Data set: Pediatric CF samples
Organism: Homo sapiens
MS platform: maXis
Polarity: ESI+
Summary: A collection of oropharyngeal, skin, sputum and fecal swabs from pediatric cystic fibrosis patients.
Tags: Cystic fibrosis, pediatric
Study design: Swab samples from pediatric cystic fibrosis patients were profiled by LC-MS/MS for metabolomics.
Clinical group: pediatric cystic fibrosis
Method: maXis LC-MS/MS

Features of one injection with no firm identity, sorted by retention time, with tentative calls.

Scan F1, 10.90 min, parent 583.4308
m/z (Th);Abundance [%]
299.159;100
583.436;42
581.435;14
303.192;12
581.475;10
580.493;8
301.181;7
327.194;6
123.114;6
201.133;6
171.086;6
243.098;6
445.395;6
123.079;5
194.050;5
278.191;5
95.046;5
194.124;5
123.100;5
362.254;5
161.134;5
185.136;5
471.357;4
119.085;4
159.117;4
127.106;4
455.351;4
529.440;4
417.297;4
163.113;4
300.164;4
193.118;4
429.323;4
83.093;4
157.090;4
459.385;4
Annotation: Best ion formula, uncertain: C37H59O5+. A better scan would help confirm this. Some main peaks are unassigned, so the spectrum may be mixed.

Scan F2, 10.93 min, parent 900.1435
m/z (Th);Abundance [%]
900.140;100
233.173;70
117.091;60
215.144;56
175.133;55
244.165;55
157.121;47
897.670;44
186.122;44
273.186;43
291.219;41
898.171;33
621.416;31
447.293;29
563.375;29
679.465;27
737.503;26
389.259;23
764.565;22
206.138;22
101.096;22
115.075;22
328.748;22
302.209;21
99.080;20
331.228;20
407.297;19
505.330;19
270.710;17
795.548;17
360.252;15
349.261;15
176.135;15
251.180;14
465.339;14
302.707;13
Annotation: Low-mass fragments fit 115.075 C6H11O2+, 101.096 C6H13O+.

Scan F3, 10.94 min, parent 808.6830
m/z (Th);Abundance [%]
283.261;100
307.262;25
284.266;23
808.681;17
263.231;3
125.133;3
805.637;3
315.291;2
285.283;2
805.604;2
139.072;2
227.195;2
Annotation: Likely CCCCCCCCCCCCCCCC(=O)OCCOCCOCCOCCOCCOCCOCCOCCOCCCCCCCCCCCCC or a close isomer (C45H90O10, [M+NH4]+).
Ranked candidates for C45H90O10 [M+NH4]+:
  CCCCCCCCCCCCCCCC(=O)OCCOCCOCCOCCOCCOCCOCCOCCOCCCCCCCCCCCCC 0.71
  something else 0.29

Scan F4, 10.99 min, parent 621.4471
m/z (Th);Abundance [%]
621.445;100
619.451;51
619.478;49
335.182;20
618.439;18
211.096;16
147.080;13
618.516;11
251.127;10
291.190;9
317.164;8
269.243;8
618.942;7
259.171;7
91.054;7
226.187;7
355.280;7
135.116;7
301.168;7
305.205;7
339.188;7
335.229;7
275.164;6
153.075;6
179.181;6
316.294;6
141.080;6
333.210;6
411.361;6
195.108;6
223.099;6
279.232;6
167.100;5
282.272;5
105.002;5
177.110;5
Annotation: Best ion formula, uncertain: C38H62NaO5+. This ion alone may not settle the call.

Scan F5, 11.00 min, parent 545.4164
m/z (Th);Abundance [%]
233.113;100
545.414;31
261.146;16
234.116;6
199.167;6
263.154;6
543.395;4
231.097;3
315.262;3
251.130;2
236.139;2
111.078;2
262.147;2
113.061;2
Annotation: Best ion formula, uncertain: C32H58NaO5+. A better scan would help confirm this.

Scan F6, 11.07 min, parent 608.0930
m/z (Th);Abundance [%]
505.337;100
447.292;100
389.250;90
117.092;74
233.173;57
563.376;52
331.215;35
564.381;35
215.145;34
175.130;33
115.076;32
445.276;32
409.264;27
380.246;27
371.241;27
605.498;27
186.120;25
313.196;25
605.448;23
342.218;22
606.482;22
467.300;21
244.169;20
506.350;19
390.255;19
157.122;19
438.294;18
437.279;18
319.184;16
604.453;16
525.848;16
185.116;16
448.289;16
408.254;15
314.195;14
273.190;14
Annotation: Low-mass fragments fit 157.122 C9H17O2+, 117.092 C6H13O2+, 115.076 C6H11O2+.

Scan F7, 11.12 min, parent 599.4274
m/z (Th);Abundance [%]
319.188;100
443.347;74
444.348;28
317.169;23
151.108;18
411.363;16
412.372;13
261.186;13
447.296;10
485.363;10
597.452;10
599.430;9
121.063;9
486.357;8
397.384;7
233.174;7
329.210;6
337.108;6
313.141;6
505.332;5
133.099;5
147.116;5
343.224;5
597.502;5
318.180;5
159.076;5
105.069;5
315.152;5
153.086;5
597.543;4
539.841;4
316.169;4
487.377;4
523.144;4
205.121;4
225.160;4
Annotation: Best ion formula, uncertain: C37H59O6+. A better scan would help confirm this.

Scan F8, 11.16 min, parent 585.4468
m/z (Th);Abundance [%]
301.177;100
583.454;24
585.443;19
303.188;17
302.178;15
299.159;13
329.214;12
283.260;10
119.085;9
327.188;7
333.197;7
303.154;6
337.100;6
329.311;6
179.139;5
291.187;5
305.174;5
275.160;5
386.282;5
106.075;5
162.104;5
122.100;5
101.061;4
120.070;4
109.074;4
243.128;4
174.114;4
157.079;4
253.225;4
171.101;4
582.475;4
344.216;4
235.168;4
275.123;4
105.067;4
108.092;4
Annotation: Best ion formula, uncertain: C37H61O5+. A better scan would help confirm this.

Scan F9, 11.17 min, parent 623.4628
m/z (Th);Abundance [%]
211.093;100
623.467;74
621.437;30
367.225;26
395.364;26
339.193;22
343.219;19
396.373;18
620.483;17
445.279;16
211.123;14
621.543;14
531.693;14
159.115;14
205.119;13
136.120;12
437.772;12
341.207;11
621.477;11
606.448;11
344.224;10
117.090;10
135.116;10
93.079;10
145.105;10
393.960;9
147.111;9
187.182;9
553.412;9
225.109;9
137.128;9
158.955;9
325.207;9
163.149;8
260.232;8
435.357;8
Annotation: Best ion formula, uncertain: C38H64NaO5+.

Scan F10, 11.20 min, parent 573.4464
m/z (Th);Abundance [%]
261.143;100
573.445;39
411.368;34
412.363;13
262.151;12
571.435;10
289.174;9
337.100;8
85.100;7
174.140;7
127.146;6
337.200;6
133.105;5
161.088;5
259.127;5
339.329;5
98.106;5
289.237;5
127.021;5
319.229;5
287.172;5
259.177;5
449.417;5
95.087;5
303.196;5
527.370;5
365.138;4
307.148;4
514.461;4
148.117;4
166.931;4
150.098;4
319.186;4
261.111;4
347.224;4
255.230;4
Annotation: Best ion formula, uncertain: C36H61O5+. A better scan would help confirm this. Some main peaks are unassigned, so the spectrum may be mixed.

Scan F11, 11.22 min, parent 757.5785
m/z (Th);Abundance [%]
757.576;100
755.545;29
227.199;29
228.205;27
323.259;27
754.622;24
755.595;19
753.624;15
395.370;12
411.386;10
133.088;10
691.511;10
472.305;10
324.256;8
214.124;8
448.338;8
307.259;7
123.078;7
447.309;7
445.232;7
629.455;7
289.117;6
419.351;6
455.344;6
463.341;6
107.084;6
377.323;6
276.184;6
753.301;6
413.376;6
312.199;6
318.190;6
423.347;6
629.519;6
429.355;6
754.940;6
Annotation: Low-mass fragments fit 107.084 C8H11+.

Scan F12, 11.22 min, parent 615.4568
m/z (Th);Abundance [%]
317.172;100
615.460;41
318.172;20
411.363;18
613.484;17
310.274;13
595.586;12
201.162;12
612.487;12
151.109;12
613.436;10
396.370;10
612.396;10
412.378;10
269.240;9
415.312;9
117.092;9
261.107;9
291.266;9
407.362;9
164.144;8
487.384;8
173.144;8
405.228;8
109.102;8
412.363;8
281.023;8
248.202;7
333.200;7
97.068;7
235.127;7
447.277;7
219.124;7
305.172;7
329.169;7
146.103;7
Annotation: Best ion formula, uncertain: C36H64NaO6+. A better scan would help confirm this.

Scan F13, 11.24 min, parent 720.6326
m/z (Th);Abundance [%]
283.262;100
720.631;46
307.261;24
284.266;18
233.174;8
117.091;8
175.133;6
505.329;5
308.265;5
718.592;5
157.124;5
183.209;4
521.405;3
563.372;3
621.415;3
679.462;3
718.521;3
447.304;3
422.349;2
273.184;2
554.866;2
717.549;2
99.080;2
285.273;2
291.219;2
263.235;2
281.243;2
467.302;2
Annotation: [M+NH4]+ of C41H82O8; a weak lead is CCCCCCCCCCCCCCCC(=O)OCCOCCOCCOCCOCCOCCOCCCCCCCCCCCCC or something close to it.
Ranked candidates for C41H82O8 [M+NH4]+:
  CCCCCCCCCCCCCCCC(=O)OCCOCCOCCOCCOCCOCCOCCCCCCCCCCCCC 0.61
  something else 0.39

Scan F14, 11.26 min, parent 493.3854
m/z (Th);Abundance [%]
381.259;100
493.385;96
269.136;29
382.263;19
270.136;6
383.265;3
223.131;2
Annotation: Likely formula C28H54O5 ([M+Na]+, ion C28H54NaO5+).
Ranked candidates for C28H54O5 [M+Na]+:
  2-ethylhexyl 6-[6-(2-ethylhexoxy)-6-oxohexoxy]hexanoate, CCCCC(CC)COC(=O)CCCCCOCCCCCC(=O)OCC(CC)CCCC 0.21
  CCCCC(CC)COC(=O)CC(OCC(CC)CCCC)C(=O)OCC(CC)CCCC (in silico) 0.03
  something else 0.76

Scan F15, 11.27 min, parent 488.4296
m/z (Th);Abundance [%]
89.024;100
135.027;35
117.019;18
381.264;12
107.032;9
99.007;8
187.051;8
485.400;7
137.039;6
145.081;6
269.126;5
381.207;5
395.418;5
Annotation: Likely formula C28H54O5 ([M+NH4]+, ion C28H58NO5+). This ion alone may not settle the call.

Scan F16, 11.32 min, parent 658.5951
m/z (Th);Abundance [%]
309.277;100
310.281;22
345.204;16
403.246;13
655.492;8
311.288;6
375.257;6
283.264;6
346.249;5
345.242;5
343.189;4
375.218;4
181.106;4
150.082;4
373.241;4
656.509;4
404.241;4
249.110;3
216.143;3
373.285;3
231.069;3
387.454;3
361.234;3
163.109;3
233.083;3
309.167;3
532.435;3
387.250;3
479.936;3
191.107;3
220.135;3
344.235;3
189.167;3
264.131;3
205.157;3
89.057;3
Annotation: Ranked ion formulas (unconfirmed): C39H80NO6+ 0.40.
